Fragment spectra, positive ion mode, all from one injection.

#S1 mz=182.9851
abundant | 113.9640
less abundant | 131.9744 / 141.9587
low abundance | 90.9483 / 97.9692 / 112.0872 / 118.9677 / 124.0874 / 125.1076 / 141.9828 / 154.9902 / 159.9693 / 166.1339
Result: Likely iron adduct ion: FeC5H7N2O2+. This scan alone may not settle the call. Estimated probability 0.91. RT = 11.5 min

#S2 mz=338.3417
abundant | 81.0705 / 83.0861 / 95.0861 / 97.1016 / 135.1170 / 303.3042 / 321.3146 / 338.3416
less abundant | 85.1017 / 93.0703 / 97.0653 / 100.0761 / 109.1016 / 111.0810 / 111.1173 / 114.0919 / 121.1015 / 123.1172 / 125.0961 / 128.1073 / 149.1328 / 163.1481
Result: C22H44NO+; most likely C22H43NO as [M+H]+. No structure assigned. Class: Fatty Acyls. Estimated probability 0.97. RT = 10.5 min

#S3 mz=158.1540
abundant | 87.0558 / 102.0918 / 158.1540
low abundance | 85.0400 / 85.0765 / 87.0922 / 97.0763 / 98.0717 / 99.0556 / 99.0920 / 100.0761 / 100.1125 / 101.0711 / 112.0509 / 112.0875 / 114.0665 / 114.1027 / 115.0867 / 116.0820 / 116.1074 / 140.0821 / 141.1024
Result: C9H20NO+; most likely C9H19NO as [M+H]+. No structure assigned. Estimated probability 0.94. RT = 10.7 min

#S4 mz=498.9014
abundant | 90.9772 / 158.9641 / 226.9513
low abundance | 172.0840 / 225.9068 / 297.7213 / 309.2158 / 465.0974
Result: Likely salt cluster ion: C7H3O10F6Na6+. Estimated probability 0.96. RT = 10.1 min

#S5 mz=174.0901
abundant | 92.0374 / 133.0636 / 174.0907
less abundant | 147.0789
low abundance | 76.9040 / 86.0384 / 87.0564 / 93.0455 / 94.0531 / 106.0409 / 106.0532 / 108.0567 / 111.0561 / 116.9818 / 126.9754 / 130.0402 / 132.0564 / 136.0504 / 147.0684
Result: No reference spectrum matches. Formula: undetermined. Neutral losses: HCN to 147.0789. Small ions: 130.0402 C7H4N3+. RT = 10.2 min

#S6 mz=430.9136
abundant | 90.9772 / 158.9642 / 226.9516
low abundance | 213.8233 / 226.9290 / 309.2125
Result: Likely salt cluster ion: C6H6O12Na7+. Estimated probability 0.84. RT = 10.3 min

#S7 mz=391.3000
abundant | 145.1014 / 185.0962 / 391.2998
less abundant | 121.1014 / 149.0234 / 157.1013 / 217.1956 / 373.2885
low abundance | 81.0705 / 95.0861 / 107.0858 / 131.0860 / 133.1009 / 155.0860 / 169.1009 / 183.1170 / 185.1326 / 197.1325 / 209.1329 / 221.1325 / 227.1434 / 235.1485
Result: Best ion formula, uncertain: C28H39O+. Estimated probability 0.79. RT = 10.3 min.
Chance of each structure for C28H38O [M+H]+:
- CC(C)c1ccc(C2=CCC3C4CC=C5CC(O)CCC5(C)C4CCC23C)cc1, p=9%
- CC(=O)C=C1CCC(C)=C(C=CC(C)=CC=CC(C)=CC=CC=C(C)C)C1(C)C, p=7%
- CCC1C=CC=C(C2=CCC3C4CC=C5CC(O)CCC5(C)C4CCC23C)C=C1, p=5%
- not listed, p=79%

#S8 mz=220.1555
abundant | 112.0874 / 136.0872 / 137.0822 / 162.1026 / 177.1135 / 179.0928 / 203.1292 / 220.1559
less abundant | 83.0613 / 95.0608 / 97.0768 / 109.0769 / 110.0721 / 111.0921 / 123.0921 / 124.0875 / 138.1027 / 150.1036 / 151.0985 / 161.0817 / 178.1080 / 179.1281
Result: Best ion formula, uncertain: C11H18N5+. Estimated probability 0.52. RT = 11.2 min

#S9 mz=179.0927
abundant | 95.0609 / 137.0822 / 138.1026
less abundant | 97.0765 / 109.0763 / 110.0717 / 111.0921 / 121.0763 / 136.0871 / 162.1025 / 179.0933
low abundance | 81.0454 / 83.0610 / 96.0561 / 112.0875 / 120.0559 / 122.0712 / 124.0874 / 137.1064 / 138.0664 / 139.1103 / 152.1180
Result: C8H11N4O+; most likely C8H10N4O as [M+H]+. No structure assigned. Estimated probability 0.86. RT = 11.6 min

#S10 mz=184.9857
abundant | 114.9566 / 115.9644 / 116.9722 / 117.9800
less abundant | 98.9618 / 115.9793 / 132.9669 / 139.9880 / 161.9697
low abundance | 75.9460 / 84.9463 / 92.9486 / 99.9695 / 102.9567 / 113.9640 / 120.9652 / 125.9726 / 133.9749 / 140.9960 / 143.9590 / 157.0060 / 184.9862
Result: Reads as inorganic or metal-containing ion. Estimated probability 0.80. RT = 11.9 min

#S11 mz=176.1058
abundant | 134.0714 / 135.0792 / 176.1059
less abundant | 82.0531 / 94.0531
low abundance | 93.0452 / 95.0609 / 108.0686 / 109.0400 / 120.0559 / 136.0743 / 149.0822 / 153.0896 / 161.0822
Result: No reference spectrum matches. Formula: undetermined. Small ions: 134.0714 C7H8N3+. RT = 11.7 min

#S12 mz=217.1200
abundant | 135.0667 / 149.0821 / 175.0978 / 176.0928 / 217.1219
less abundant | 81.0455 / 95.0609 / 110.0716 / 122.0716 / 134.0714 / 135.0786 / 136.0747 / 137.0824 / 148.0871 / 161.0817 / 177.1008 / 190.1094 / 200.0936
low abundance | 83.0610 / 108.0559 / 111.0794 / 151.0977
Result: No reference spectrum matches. Formula: undetermined. Neutral losses: NH3 to 200.0936, HCN to 190.1094. Small ions: 148.0871 C8H10N3+, 137.0824 C6H9N4+, 135.0667 C6H7N4+, 134.0714 C7H8N3+, 110.0716 C5H8N3+. RT = 11.7 min

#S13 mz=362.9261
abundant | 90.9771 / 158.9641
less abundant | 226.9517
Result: Likely salt cluster ion: C5H5O10Na6+. Estimated probability 0.94. RT = 10.4 min

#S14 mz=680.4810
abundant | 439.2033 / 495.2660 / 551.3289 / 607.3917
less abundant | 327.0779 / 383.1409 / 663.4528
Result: [M+NH4]+ of C42H63O4P, probably Tris(2,4-di-tert-butylphenyl)phosphate, CC(C)(C)c1ccc(OP(=O)(Oc2ccc(C(C)(C)C)cc2C(C)(C)C)Oc2ccc(C(C)(C)C)cc2C(C)(C)C)c(C(C)(C)C)c1. Class: Organic phosphoric acids and derivatives. Estimated probability 0.84. RT = 10.2 min.
Chance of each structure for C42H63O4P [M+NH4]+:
- Tris(2,4-di-tert-butylphenyl)phosphate, CC(C)(C)c1ccc(OP(=O)(Oc2ccc(C(C)(C)C)cc2C(C)(C)C)Oc2ccc(C(C)(C)C)cc2C(C)(C)C)c(C(C)(C)C)c1, p=84%
- not listed, p=16%

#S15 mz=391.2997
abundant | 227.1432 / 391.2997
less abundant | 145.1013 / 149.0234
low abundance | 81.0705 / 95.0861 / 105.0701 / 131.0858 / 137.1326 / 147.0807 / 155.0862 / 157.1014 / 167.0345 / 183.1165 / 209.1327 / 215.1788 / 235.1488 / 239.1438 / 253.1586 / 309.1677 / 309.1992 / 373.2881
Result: Best ion formula, uncertain: C28H39O+. Estimated probability 0.78. RT = 9.9 min

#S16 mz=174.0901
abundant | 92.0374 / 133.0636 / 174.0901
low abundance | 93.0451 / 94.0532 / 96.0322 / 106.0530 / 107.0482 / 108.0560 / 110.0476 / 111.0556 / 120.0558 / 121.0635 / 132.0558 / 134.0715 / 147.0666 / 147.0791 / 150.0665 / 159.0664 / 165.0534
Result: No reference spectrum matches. Formula: undetermined. Neutral losses: HCN to 147.0791. Small ions: 134.0715 C7H8N3+, 132.0558 C7H6N3+. RT = 11.3 min

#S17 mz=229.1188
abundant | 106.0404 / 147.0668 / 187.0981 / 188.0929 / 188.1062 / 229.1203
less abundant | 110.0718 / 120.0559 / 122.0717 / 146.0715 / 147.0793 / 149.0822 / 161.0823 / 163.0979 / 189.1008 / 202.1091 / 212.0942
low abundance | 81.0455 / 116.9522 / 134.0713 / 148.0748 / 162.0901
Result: Best ion formula, uncertain: C11H13N6+. Estimated probability 0.57. RT = 11.5 min

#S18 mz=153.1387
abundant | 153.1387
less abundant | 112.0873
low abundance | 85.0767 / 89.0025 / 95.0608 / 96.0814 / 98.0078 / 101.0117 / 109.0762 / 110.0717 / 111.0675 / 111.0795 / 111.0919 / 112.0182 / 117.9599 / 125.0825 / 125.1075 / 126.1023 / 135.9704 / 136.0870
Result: Best ion formula, uncertain: C9H17N2+. This spectrum alone may not be enough to confirm it. RT = 9.7 min

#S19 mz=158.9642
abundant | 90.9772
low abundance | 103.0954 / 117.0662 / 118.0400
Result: Reads as inorganic or metal-containing ion. Estimated probability 0.80. RT = 10.2 min

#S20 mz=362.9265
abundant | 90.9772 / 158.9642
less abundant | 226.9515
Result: Likely salt cluster ion: C5H5O10Na6+. Estimated probability 0.94. RT = 10.0 min

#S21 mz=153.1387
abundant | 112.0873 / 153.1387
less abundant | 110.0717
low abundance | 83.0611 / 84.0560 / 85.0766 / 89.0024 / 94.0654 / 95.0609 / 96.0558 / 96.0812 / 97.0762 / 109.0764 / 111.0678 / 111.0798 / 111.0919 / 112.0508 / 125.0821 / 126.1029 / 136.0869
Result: Ion formula C9H17N2+; adduct and structure open. This scan alone may not settle the call. RT = 10.4 min

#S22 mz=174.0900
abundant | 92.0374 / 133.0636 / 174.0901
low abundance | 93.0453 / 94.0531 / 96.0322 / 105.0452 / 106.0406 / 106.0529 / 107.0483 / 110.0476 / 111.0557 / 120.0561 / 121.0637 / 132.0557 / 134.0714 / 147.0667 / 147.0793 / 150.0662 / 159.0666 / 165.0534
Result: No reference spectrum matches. Formula: undetermined. Neutral losses: HCN to 147.0793. Small ions: 147.0667 C7H7N4+, 134.0714 C7H8N3+, 132.0557 C7H6N3+. RT = 11.7 min

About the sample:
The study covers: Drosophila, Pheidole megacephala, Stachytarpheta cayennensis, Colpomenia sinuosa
Mass spectrometer: Q Exactive
Method: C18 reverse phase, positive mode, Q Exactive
Extract: methanol-water (7:3)
Latitude and longitude as deposited: 21.59 N, 157.95 W
Title: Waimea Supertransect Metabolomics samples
